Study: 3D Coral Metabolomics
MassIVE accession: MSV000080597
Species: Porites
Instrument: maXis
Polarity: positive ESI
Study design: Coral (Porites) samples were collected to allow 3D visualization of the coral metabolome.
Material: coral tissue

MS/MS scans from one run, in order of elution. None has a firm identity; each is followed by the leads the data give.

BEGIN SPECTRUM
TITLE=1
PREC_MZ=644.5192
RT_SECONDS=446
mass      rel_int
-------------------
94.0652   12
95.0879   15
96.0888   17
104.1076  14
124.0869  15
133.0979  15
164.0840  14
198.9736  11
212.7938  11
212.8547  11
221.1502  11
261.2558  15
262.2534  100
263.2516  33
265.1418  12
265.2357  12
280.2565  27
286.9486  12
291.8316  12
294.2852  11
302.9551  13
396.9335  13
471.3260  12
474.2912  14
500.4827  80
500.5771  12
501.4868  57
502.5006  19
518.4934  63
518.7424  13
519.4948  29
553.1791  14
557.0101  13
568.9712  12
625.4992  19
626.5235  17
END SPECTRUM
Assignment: Small ions: 104.1076 C5H14NO+, 94.0652 C6H8N+.

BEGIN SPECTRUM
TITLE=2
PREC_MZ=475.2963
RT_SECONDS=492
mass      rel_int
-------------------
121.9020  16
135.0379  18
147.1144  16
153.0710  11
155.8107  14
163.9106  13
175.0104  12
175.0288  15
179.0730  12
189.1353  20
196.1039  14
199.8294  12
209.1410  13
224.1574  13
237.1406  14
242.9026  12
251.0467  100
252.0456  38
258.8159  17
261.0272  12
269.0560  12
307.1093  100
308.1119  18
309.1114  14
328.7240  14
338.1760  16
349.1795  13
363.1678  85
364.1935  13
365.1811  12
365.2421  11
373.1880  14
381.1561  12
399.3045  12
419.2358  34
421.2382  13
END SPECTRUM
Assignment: Ion formula probably C28H44O4P+. This scan alone may not settle the call. Some main peaks are unassigned, so the spectrum may be mixed.

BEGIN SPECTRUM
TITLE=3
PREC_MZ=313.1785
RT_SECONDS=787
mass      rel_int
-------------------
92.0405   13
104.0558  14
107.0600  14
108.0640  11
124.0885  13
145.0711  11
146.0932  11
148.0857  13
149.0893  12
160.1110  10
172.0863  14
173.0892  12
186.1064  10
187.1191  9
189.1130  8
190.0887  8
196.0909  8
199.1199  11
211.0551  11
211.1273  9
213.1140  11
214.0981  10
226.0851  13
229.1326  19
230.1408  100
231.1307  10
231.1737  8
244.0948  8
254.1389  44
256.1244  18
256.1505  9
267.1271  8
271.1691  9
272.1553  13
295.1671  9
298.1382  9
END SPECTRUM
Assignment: Small ions: 107.0600 C6H7N2+.
